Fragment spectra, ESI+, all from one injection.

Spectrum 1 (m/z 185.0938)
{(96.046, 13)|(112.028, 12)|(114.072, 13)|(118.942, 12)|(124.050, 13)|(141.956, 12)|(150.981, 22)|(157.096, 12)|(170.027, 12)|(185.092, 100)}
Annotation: Tentative composition C8H13N2O3+. This scan alone may not settle the call. Much of the strong signal is not assigned to this ion. Retention 23 s.

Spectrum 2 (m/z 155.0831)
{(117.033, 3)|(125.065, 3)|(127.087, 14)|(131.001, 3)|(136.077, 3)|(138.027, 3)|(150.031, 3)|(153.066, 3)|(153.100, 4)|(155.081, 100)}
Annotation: Tentative composition C7H11N2O2+. This scan alone may not settle the call. Retention 25 s.

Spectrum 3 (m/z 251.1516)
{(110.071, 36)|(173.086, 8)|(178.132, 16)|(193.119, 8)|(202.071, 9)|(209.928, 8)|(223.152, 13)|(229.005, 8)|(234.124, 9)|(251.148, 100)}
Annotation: Tentative composition C12H19N4O2+. This scan alone may not settle the call. Retention 25 s.

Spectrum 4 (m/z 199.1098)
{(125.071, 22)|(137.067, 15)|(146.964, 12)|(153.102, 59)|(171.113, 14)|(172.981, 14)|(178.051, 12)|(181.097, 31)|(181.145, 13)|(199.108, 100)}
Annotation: Tentative composition C9H15N2O3+. Retention 30 s.

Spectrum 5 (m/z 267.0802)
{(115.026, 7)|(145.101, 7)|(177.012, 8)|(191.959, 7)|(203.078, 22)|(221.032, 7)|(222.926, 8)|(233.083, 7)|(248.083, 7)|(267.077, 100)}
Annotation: Tentative composition C10H16N2NaO3S+. This scan alone may not settle the call. Retention 33 s.

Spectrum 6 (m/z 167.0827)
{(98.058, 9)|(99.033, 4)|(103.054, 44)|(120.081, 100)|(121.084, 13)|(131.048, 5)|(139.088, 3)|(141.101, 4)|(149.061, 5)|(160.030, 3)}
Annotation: Tentative composition C8H11N2O2+. This scan alone may not settle the call. Retention 34 s.

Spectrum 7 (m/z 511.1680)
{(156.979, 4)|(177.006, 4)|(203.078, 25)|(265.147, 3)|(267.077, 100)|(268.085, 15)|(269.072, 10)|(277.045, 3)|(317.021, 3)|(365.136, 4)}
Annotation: Tentative composition C20H32N4NaO6S2+. Likely class: Carboxylic acids and derivatives. Confidence 0.88. Retention 38 s.

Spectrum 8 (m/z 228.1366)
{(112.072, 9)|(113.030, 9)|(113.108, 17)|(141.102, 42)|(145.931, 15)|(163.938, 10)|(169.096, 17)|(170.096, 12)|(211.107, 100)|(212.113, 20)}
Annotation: C10H18N3O3+; most likely C10H17N3O3 as [M+H]+. No structure assigned. Likely class: Carboxylic acids and derivatives. This scan alone may not settle the call. Confidence 0.89. Retention 50 s.
Ranked candidates for C10H17N3O3 [M+H]+: CC(C)CC1NC(=O)C(CC(N)=O)NC1=O, p=0.18; Cordycedipeptide A, CCC(C)C1NC(=O)C(CC(N)=O)NC1=O, p=0.07; none of these, p=0.75
Peak formulas, by exact mass: m/z 211.107 C10H15N2O3+ (NH3 lost); m/z 169.096 C8H13N2O2+ (C2H5NO lost); m/z 141.102 C7H13N2O+ (C3H5NO2 lost); m/z 113.108 C6H13N2+

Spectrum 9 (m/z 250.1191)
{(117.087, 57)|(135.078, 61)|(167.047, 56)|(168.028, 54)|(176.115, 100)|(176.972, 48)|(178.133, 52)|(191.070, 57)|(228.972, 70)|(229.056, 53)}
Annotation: Tentative composition C10H17N3NaO3+. This ion alone may not settle the call. Retention 51 s.

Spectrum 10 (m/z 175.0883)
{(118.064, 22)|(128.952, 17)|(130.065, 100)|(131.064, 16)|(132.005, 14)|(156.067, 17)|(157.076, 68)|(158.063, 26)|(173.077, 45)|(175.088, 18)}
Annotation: Tentative composition C10H11N2O+. Retention 60 s.

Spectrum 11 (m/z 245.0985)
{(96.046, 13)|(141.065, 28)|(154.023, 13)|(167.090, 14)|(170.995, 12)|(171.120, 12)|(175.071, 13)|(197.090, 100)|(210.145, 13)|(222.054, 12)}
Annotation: C10H17N2O3S+; most likely C10H16N2O3S as [M+H]+. No structure assigned. This scan alone may not settle the call. Confidence 0.83. Retention 76 s.
Ranked candidates for C10H16N2O3S [M+H]+: CSCCC1NC(=O)C2CC(O)CN2C1=O, p=0.48; none of these, p=0.52
Peak formulas, by exact mass: m/z 197.090 C9H13N2O3+ (CH4S lost); m/z 141.065 C6H9N2O2+

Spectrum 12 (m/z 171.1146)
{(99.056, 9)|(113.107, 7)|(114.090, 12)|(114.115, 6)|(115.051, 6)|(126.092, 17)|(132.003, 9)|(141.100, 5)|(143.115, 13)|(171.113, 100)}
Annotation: Ion formula C8H15N2O2+; adduct and structure open. This scan alone may not settle the call. Retention 76 s.

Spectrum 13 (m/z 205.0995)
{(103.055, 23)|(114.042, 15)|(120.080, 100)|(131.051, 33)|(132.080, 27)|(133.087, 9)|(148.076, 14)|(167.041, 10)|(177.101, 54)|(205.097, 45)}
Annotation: Tentative composition C11H13N2O2+. Confidence 0.61. Retention 102 s.
Peak formulas, by exact mass: m/z 205.097 precursor; m/z 177.101 C10H13N2O+ (CO lost); m/z 148.076 C9H10NO+ (C2H3NO lost); m/z 132.080 C9H10N+ (C2H3NO2 lost); m/z 131.051 C9H7O+ (C2H6N2O lost); m/z 120.080 C8H10N+ (C3H3NO2 lost); m/z 103.055 C8H7+

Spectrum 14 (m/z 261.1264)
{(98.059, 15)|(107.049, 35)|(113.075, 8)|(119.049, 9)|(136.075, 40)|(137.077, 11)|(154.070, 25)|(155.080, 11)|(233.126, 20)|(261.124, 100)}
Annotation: [M+H]+ of C14H16N2O3; a weak lead is cyclo(tyrosyl-prolyl), O=C1NC(Cc2ccc(O)cc2)C(=O)N2CCCC12 or something close to it. Retention 103 s.

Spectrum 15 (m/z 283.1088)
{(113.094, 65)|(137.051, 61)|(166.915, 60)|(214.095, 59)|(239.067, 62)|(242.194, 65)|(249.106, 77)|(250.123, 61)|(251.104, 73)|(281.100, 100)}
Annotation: Tentative composition C14H16N2NaO3+. This ion alone may not settle the call. Retention 113 s.

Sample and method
Organism: Veillonella sp. 6127
MS platform: maXis
Preparation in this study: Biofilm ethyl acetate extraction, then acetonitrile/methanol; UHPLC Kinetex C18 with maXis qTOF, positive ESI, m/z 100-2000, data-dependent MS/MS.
Material: biofilm extract
Study: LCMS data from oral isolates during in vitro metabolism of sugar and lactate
